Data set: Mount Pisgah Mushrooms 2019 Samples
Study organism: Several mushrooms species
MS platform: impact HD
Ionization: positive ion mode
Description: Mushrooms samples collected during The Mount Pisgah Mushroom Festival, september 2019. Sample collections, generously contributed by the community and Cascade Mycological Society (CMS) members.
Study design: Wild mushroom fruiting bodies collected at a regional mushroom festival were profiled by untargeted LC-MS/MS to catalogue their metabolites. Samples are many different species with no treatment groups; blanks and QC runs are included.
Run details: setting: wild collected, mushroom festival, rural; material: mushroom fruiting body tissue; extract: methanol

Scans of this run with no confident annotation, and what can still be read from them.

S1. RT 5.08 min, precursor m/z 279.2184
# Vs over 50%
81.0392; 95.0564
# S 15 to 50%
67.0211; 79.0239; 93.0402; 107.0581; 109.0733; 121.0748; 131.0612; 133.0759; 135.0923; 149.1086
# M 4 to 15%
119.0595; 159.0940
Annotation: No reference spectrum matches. No formula scored well. Fragments with one fitting formula: 133.0759 C8H9N2+, 119.0595 C7H7N2+.

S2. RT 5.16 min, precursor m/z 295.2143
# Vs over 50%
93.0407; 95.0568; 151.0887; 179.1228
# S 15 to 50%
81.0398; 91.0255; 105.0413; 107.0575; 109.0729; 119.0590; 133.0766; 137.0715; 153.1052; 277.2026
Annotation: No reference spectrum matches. No formula scored well. Precursor loses H2O to 277.2026.

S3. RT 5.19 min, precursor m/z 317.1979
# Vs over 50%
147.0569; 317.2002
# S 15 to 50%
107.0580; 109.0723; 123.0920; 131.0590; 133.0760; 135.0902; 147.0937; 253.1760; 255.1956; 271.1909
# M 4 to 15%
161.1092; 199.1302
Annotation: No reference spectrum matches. No formula scored well. Precursor loses CH2O2 to 271.1909. Fragments with one fitting formula: 133.0760 C8H9N2+, 123.0920 C7H11N2+.

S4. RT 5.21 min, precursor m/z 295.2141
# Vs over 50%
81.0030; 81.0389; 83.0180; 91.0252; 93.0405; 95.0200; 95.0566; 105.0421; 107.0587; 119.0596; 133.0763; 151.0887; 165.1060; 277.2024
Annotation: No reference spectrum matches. No formula scored well. Precursor loses H2O to 277.2024. Fragments with one fitting formula: 133.0763 C8H9N2+, 119.0596 C7H7N2+.

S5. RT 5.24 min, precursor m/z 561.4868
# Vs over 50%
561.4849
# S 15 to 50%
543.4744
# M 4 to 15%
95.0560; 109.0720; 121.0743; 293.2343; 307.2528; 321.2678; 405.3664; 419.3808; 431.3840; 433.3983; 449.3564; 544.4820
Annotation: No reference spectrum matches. No formula scored well. Precursor loses H2O to 543.4744.

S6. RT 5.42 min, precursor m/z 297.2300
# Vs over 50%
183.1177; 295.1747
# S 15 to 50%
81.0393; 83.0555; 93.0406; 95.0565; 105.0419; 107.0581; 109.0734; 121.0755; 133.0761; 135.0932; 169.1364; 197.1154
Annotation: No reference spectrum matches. No formula scored well. Fragments with one fitting formula: 133.0761 C8H9N2+, 121.0755 C7H9N2+.

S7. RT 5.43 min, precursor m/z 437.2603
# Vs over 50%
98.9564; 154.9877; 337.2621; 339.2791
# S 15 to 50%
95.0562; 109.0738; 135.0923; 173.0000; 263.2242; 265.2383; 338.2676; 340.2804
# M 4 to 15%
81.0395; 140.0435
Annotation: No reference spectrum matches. No formula scored well.

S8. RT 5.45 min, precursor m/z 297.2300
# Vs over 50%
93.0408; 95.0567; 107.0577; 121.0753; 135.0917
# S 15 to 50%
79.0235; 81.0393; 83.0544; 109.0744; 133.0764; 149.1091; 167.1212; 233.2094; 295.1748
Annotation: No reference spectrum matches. No formula scored well. Fragments with one fitting formula: 135.0917 C8H11N2+, 133.0764 C8H9N2+, 121.0753 C7H9N2+.

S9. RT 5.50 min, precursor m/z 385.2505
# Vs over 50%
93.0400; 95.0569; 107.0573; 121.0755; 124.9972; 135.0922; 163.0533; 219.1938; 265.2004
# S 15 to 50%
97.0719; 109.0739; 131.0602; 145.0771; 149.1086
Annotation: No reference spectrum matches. No formula scored well. Fragments with one fitting formula: 131.0602 C8H7N2+, 121.0755 C7H9N2+.

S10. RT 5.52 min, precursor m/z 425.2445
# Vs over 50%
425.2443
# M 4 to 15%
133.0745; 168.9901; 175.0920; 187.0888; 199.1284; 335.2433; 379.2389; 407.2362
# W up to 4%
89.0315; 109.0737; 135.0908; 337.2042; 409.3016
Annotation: Best ion formula, uncertain: C25H33N2O4+.

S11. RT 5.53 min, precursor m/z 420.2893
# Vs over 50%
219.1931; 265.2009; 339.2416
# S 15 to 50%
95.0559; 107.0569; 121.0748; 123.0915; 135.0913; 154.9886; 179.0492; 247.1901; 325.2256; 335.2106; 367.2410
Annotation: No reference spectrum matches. No formula scored well. Fragments with one fitting formula: 135.0913 C8H11N2+, 123.0915 C7H11N2+.

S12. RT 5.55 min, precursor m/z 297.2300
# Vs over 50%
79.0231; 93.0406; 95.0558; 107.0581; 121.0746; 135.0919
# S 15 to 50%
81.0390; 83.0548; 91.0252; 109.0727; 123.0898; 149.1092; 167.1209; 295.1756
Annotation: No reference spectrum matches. No formula scored well. Fragments with one fitting formula: 135.0919 C8H11N2+.

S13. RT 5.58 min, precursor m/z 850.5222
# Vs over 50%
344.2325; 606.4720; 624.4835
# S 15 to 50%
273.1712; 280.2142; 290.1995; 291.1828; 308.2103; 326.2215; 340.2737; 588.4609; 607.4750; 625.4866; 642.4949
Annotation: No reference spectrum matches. No formula scored well.

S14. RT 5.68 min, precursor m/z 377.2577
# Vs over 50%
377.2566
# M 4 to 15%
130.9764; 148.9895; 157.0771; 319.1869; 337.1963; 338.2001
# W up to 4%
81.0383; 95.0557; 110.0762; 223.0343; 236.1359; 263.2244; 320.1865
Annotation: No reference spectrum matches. No formula scored well.

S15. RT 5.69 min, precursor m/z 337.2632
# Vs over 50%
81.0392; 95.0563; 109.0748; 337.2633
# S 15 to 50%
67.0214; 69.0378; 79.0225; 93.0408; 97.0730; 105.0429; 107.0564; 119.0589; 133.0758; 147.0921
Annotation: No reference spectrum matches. No formula scored well. Fragments with one fitting formula: 147.0921 C9H11N2+, 133.0758 C8H9N2+.

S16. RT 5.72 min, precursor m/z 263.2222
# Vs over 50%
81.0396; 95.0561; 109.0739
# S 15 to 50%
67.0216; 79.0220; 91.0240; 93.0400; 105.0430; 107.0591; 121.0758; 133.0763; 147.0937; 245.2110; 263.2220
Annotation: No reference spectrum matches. No formula scored well. Precursor loses H2O to 245.2110. Fragments with one fitting formula: 133.0763 C8H9N2+, 121.0758 C7H9N2+.

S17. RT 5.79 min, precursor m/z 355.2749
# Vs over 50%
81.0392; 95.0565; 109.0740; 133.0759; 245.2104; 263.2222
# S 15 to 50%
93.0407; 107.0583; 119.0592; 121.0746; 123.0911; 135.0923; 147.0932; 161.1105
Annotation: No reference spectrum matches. No formula scored well. Fragments with one fitting formula: 133.0759 C8H9N2+, 123.0911 C7H11N2+.

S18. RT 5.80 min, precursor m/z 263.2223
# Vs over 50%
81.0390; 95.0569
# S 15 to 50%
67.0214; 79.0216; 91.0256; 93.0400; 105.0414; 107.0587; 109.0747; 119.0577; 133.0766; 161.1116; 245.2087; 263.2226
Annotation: Best ion formula, uncertain: C14H31O4+. May be an in-source fragment. Much of the strong signal is not assigned to this ion.

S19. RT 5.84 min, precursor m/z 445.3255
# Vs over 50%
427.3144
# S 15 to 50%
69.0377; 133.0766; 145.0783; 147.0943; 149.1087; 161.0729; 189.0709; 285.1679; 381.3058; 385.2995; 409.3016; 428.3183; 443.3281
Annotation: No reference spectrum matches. No formula scored well. Precursor loses H2O to 427.3144.

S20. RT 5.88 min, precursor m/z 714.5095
# Vs over 50%
599.5036
# S 15 to 50%
263.2229 [C14H31O4+]; 600.5062
# M 4 to 15%
81.0394; 95.0557; 337.2629; 573.4817; 601.5090; 621.4888
# W up to 4%
107.0573; 109.0743; 137.1073; 245.2100; 264.2251
Annotation: Best ion formula, uncertain: C39H73NO8P+. Estimated probability 0.78.

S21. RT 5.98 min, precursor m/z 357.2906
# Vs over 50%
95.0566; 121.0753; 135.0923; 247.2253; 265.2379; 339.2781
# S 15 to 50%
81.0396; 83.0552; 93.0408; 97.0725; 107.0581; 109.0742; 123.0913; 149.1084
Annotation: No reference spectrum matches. No formula scored well. Precursor loses H2O to 339.2781. Fragments with one fitting formula: 123.0913 C7H11N2+, 121.0753 C7H9N2+.

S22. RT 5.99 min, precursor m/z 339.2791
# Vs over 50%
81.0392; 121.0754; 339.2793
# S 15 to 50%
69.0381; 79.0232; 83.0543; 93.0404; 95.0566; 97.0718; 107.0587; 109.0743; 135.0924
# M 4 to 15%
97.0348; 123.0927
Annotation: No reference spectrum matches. No formula scored well. Fragments with one fitting formula: 121.0754 C7H9N2+.

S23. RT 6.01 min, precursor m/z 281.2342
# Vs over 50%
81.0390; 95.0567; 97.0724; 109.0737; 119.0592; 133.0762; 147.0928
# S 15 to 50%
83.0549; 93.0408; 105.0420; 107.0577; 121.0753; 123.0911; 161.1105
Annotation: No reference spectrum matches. No formula scored well. Fragments with one fitting formula: 123.0911 C7H11N2+, 121.0753 C7H9N2+.

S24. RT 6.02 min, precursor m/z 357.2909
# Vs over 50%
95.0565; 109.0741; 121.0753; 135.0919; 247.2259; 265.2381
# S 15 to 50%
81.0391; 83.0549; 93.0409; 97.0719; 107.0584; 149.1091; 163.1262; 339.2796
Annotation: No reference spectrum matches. No formula scored well. Precursor loses H2O to 339.2796. Fragments with one fitting formula: 135.0919 C8H11N2+, 121.0753 C7H9N2+.

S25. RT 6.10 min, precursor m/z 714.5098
# Vs over 50%
599.5026
# S 15 to 50%
600.5072
# M 4 to 15%
95.0565; 109.0741; 123.0908; 154.9883 [C6H4O3P+]; 245.2079; 263.2228 [C14H31O4+]; 337.2629 [C20H35NO3+•]; 601.5110; 621.4841 [C34H70O7P+]
# W up to 4%
121.0780; 135.0916; 264.2262
Annotation: Best ion formula, uncertain: C39H73NO8P+. Estimated probability 0.78.

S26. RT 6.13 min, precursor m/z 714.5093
# Vs over 50%
599.5029
# S 15 to 50%
600.5071
# M 4 to 15%
95.0574; 109.0737; 123.0914; 154.9881; 263.2227 [C14H31O4+]; 337.2640; 601.5115; 621.4835 [C34H70O7P+]
# W up to 4%
81.0401; 135.0934; 245.2114; 264.2274
Annotation: Best ion formula, uncertain: C39H73NO8P+. Estimated probability 0.78.

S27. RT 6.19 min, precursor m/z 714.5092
# Vs over 50%
599.5022
# S 15 to 50%
600.5056
# M 4 to 15%
81.0390; 95.0565; 109.0734; 123.0910; 154.9876; 245.2112 [C14H29O3+]; 263.2222 [C14H31O4+]; 337.2626; 601.5128; 621.4872 [C34H70O7P+]
# W up to 4%
264.2264
Annotation: Best ion formula, uncertain: C39H73NO8P+. Estimated probability 0.78.

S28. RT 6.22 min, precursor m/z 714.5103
# Vs over 50%
599.5029
# S 15 to 50%
600.5062
# M 4 to 15%
95.0571; 109.0735; 154.9886 [C6H4O3P+]; 245.2103 [C14H29O3+]; 263.2221 [C14H31O4+]; 337.2633; 601.5066; 621.4857 [C34H70O7P+]
# W up to 4%
81.0386; 123.0902; 149.1092; 175.1273
Annotation: Best ion formula, uncertain: C39H73NO8P+. Estimated probability 0.78.

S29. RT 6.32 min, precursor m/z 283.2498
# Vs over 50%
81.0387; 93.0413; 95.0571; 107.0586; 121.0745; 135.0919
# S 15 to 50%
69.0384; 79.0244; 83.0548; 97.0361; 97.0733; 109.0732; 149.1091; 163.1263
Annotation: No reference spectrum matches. No formula scored well.
